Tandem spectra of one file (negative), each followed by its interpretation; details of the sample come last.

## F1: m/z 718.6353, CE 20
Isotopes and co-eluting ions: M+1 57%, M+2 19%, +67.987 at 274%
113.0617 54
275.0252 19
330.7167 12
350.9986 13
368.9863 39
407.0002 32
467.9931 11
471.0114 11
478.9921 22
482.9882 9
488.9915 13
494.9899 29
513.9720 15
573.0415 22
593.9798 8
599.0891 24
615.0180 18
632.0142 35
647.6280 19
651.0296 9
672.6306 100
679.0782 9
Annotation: Best ion formula, uncertain: C45H84NO5-. Much of the strong signal is not assigned to this ion. RT = 15.4 min

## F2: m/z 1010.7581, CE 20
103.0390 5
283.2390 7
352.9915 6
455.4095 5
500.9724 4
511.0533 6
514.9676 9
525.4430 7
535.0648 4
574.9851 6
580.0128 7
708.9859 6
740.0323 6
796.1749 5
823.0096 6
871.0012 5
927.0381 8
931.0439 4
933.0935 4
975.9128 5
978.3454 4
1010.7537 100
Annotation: Best ion formula, uncertain: C61H105NO8P-. A better scan would help confirm this. The spectrum may be mixed. RT = 15.7 min

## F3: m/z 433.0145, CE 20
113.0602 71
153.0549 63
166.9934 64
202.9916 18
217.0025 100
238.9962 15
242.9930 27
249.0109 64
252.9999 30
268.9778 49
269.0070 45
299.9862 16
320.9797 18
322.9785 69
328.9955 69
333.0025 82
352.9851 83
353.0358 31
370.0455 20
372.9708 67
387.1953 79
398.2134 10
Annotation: Tentative formulas, best first: C13H15N4O7P2S- (84% of fragment height). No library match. RT = 15.9 min

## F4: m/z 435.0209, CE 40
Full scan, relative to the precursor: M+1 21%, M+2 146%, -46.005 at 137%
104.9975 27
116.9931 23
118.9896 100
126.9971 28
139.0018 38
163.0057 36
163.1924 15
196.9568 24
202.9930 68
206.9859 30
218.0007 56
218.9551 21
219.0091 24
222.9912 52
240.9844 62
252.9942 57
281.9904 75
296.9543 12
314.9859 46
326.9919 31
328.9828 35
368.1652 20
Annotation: Tentative formulas, best first: C14H16ClN4O6S2- (88% of fragment height). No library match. RT = 16.9 min

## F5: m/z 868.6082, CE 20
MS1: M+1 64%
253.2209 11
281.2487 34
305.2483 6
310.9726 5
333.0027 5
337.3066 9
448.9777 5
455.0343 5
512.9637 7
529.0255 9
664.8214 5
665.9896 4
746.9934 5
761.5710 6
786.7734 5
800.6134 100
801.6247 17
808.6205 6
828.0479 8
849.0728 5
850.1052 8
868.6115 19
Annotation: Tentatively the lipid PE 42:4 (C47H86NO8P, [M+HCOO]-). RT = 15.6 min.
Peaks:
- 281.2487 = C18H33O2-
- 305.2483 = C20H33O2-
- 868.6115 = C48H87NO10P- precursor

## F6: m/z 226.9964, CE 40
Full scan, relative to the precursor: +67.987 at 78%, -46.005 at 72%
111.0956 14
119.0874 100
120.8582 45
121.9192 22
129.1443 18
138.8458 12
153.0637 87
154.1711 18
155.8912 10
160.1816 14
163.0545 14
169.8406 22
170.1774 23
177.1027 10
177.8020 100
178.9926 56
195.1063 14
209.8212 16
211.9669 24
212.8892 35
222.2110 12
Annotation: Neutral losses: CH4S to 178.9926. No confident formula. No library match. RT = 17.1 min

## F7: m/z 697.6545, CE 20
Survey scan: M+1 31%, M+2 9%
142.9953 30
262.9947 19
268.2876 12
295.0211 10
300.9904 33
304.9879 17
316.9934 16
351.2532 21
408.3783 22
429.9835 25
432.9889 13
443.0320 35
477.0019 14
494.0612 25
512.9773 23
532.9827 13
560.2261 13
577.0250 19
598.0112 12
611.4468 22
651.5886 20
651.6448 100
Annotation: Best ion formula, uncertain: C43H86NO5-. The selected precursor is its M+1 isotope peak. RT = 16.2 min

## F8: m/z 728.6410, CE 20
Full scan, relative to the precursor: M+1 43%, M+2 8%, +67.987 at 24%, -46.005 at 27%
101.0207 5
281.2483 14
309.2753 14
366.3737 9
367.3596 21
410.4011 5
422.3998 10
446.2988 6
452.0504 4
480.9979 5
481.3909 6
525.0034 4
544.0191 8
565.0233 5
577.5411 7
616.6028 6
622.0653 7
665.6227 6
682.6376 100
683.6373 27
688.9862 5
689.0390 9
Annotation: Best ion formula, uncertain: C43H86NO7-. A better scan would help confirm this. RT = 15.3 min

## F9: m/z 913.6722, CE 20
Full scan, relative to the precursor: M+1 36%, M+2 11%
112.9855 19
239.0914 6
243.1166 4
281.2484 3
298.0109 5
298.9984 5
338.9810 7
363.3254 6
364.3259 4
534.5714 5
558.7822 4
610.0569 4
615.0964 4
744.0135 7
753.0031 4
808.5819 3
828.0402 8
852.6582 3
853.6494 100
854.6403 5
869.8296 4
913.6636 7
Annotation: Composition C51H95NO10P-; not identified further. The selected precursor is its M+1 isotope peak. RT = 15.3 min

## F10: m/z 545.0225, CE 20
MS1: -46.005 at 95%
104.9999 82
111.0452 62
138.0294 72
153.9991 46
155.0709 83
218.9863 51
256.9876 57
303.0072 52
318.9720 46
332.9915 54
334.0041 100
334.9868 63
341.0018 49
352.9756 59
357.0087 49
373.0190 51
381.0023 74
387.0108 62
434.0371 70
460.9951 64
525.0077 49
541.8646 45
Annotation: No confident formula. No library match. RT = 16.7 min

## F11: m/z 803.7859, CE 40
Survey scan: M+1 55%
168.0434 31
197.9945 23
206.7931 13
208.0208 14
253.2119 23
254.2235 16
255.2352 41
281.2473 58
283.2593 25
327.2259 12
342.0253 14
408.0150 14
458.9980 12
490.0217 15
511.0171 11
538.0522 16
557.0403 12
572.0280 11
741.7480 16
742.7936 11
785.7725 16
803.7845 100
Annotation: Best ion formula, uncertain: C53H103O4-. RT = 16.4 min

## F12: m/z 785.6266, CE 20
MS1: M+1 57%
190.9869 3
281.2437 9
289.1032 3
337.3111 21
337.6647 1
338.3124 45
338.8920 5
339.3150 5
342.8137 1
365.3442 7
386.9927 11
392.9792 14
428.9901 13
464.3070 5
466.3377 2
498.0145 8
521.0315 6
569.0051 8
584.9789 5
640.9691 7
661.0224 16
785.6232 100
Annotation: Best ion formula, uncertain: C45H87NO7P-. The selected precursor is its M+1 isotope peak. RT = 16.0 min

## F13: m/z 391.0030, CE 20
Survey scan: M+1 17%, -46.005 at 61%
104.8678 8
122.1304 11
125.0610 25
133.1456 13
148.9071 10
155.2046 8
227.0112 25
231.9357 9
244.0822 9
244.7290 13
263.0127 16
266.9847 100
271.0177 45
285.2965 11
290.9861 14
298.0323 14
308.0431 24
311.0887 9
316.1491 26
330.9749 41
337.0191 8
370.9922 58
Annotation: No confident formula. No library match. RT = 16.5 min

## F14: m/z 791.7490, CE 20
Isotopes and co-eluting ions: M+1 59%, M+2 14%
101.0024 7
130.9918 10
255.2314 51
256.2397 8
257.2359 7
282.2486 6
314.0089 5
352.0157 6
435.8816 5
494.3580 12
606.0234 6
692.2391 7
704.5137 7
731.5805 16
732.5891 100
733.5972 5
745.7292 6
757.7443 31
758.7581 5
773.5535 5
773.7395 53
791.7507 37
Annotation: Best ion formula, uncertain: C51H99O5-. RT = 15.4 min

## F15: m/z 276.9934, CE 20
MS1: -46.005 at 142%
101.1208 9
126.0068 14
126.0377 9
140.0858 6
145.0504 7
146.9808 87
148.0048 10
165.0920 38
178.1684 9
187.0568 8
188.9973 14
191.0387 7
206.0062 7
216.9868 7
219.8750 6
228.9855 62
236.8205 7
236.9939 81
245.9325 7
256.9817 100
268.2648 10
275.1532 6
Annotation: No confident formula. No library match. RT = 16.3 min

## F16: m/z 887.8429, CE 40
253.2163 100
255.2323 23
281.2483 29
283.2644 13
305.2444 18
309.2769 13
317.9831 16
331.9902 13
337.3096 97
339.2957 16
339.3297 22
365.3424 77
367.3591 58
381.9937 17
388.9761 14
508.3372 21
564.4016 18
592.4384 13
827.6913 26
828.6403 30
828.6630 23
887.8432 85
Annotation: Best ion formula, uncertain: C58H111O5-. The spectrum may be mixed. RT = 16.3 min

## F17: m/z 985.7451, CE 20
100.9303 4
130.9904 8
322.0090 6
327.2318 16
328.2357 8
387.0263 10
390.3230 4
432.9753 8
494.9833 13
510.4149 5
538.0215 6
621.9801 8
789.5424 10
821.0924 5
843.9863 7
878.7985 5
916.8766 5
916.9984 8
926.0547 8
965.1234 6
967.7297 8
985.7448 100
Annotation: Best ion formula, uncertain: C59H103NO8P-. The selected precursor is its M+1 isotope peak. The spectrum may be mixed. RT = 15.7 min

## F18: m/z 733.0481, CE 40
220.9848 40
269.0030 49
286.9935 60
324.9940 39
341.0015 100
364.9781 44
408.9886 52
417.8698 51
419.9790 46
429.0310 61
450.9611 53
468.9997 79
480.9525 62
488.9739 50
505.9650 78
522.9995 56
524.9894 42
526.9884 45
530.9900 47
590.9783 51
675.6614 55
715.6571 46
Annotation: No confident formula. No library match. The spectrum may be mixed. RT = 16.9 min

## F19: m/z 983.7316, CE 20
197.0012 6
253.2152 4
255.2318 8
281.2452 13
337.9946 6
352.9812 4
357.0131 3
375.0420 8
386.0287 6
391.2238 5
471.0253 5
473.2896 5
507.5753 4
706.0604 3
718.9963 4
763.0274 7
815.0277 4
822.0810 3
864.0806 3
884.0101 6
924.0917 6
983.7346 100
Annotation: Best ion formula, uncertain: C56H104O11P-. A better scan would help confirm this. The spectrum may be mixed. RT = 15.8 min

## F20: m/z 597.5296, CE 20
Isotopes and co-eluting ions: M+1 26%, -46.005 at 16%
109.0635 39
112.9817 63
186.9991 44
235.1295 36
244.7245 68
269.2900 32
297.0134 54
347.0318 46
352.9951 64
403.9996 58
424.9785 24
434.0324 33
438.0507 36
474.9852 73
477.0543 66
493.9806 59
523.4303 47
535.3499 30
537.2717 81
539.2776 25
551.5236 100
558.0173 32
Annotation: Best ion formula, uncertain: C36H70NO5-. The selected precursor is its M+1 isotope peak. RT = 15.2 min

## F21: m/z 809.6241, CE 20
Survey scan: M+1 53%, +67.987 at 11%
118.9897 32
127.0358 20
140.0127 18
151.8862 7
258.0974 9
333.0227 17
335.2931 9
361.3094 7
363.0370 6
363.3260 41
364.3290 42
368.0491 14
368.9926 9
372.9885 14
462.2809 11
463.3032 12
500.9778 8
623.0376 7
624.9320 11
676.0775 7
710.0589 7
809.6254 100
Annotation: Best ion formula, uncertain: C47H87NO7P-. The selected precursor is its M+1 isotope peak. RT = 15.3 min

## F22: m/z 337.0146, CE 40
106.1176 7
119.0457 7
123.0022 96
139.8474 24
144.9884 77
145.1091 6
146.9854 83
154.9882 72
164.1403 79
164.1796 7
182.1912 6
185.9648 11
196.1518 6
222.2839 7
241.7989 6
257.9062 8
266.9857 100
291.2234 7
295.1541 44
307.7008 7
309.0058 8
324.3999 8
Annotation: No confident formula. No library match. RT = 17.0 min

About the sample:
Instrument: Agilent 6560 Ion Mobility
Method: negative mode, DDA, reversed phase lipidomics
Run type: pooled QC
This injection: chromatography: Reversed phase; Thermo Hypersil GOLD aQ (100 x 2.1mm,1.9um); material: Kidney
Project: Hypertonic stress promotes intracellular lipid accumulation via glutamine anaplerosis
Repository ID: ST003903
